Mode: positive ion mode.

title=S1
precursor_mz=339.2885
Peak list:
mz: 339.289, int: 1.00 "C21H39O3+ precursor" | mz: 95.085, int: 0.14 "C7H11+" |
mz: 121.101, int: 0.14 "C9H13+" | mz: 135.117, int: 0.14 "C10H15+" |
mz: 97.101, int: 0.11 "C7H13+" | mz: 109.101, int: 0.10 "C8H13+" |
mz: 149.133, int: 0.07 "C11H17+" | mz: 265.253, int: 0.06 "C18H33O+ loss of C3H6O2" |
mz: 111.117, int: 0.05 "C8H15+" | mz: 247.242, int: 0.05 "C18H31+ loss of C3H8O3"
$$$$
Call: Likely formula C21H40O4 ([M+H-H2O]+, ion C21H39O3+). (p = 0.84). Eluted at 3476 s.

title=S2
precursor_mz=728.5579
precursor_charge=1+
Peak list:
mz: 390.313, int: 1.00 "C21H45NO3P+" | mz: 339.329, int: 0.20 |
mz: 710.636, int: 0.11 | mz: 587.582, int: 0.03
$$$$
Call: A weak lead: PE 36:1, C41H80NO8P, [M+H-H2O]+. This scan alone may not settle the call. (p = 0.70). Eluted at 3474 s.

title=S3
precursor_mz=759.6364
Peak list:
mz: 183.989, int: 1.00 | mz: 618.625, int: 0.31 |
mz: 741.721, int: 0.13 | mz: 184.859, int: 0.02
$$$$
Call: Probably PE-Cer 41:1;O2, C43H87N2O6P, as [M+H]+. This scan alone may not settle the call. (p = 0.80). Eluted at 3487 s.

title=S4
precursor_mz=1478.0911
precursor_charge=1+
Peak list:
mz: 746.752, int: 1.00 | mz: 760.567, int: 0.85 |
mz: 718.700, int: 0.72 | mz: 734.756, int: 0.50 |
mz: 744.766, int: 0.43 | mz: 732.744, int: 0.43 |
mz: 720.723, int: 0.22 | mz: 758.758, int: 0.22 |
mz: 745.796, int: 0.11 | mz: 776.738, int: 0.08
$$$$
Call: Ion formula probably C82H156N2NaO14P2+. Another ion of the same compound would help confirm this. Some main peaks are unassigned, so the spectrum may be mixed. Eluted at 3464 s.

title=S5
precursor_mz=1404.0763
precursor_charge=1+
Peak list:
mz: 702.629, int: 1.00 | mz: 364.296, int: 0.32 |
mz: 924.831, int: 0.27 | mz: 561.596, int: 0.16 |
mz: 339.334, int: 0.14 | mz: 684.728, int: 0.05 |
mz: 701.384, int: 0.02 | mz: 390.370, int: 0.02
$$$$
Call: Ion formula probably C78H153N2O14P2+. Another ion of the same compound would help confirm this. Some main peaks are unassigned, so the spectrum may be mixed. Eluted at 3467 s.

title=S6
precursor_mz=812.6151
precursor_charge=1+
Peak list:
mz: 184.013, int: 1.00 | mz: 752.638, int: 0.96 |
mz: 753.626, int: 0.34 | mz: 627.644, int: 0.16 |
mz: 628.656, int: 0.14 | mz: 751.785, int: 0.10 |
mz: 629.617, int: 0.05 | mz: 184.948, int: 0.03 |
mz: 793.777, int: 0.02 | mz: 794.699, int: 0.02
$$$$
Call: Ion formula C46H87NO8P+; adduct and structure open. This scan alone may not settle the call. Eluted at 3509 s.

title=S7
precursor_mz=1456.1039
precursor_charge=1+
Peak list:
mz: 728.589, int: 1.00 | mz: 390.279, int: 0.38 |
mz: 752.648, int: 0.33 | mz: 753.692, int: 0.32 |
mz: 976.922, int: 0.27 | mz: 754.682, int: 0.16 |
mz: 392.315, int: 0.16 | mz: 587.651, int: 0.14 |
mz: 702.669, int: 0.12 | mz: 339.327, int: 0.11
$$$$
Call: Ion formula probably C82H157N2O14P2+. Another ion of the same compound would help confirm this. Some main peaks are unassigned, so the spectrum may be mixed. Eluted at 3488 s.

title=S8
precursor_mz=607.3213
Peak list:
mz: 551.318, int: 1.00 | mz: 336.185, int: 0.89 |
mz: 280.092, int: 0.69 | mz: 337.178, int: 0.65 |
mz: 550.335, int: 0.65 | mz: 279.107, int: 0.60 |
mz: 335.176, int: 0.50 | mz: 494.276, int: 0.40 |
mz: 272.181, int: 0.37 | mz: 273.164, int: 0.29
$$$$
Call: Ion formula probably C33H51O6P2+. What was isolated is the M+2 isotope of that ion. Eluted at 3472 s.

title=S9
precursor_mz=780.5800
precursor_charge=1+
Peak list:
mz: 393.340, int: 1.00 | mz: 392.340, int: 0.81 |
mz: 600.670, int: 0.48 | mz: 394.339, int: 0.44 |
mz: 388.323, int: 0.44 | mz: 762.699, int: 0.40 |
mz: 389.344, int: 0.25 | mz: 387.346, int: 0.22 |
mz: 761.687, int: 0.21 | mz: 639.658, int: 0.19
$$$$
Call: Ion formula C45H81NO7P+; adduct and structure open. What was isolated is the M+2 isotope of that ion. Eluted at 3505 s.

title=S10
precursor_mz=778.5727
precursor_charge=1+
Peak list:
mz: 392.355, int: 1.00 | mz: 387.351, int: 0.40 "C26H45NO+•" |
mz: 760.666, int: 0.13 | mz: 637.638, int: 0.05 |
mz: 418.386, int: 0.05
$$$$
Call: Ion formula probably C45H81NO7P+. Eluted at 3518 s.

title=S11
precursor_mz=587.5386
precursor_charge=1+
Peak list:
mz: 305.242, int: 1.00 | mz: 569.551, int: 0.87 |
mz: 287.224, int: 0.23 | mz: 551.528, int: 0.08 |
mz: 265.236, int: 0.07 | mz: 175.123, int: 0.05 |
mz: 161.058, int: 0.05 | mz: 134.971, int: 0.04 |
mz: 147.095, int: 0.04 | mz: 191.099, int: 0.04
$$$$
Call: Ion formula probably C39H71O3+. This scan alone may not settle the call. Some main peaks are unassigned, so the spectrum may be mixed. Eluted at 3486 s.

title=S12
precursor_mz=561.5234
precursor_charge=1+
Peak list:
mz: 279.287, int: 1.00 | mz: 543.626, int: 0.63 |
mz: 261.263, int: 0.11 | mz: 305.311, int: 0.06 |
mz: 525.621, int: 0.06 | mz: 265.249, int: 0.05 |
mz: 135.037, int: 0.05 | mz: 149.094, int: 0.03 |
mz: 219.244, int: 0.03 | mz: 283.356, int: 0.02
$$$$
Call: Ion formula probably C37H69O3+. This scan alone may not settle the call. Some main peaks are unassigned, so the spectrum may be mixed. Eluted at 3465 s.

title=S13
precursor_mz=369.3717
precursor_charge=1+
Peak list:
mz: 103.075, int: 1.00 "C5H11O2+" | mz: 97.101, int: 0.67 "C7H13+" |
mz: 135.117, int: 0.58 "C10H15+" | mz: 95.085, int: 0.55 "C7H11+" |
mz: 121.101, int: 0.53 "C9H13+" | mz: 149.132, int: 0.47 "C11H17+" |
mz: 117.091, int: 0.46 "C6H13O2+" | mz: 109.101, int: 0.41 "C8H13+" |
mz: 139.112, int: 0.39 "C9H15O+" | mz: 125.096, int: 0.37 "C8H13O+"
$$$$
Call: Tentatively Methyl tricosanoate, CCCCCCCCCCCCCCCCCCCCCCC(=O)OC or a related isomer (C24H48O2, [M+H]+). Likely class: Fatty Acyls. (p = 0.52). Eluted at 3485 s.
Structure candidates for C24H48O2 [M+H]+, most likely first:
  Methyl tricosanoate, CCCCCCCCCCCCCCCCCCCCCCC(=O)OC: 0.40
  Ethyl docosanoate, CCCCCCCCCCCCCCCCCCCCCC(=O)OCC: 0.05
  none of these: 0.55

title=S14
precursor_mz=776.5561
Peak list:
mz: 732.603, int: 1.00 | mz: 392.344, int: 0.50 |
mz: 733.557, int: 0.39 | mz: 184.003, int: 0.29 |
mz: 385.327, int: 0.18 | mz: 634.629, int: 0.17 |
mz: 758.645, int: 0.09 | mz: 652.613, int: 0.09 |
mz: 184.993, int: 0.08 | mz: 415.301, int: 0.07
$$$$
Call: Ion formula probably C45H79NO7P+. This scan alone may not settle the call. Some main peaks are unassigned, so the spectrum may be mixed. Eluted at 3495 s.

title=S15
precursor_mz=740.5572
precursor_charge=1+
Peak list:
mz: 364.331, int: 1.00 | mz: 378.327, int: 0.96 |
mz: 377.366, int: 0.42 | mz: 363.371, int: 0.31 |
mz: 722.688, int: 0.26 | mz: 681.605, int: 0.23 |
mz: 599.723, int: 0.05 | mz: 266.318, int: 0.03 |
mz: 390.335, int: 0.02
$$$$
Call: Ion formula C42H79NO7P+; adduct and structure open. This scan alone may not settle the call. Eluted at 3491 s.

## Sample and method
Species: Homo sapiens
Acquired on: LTQ Orbitrap Velos
Method: lipidomics, positive mode
Time: 7 hours
Material: Calu-3 2B4 cells
Treatment: MERS-CoV delta4b mutant infection
Dataset: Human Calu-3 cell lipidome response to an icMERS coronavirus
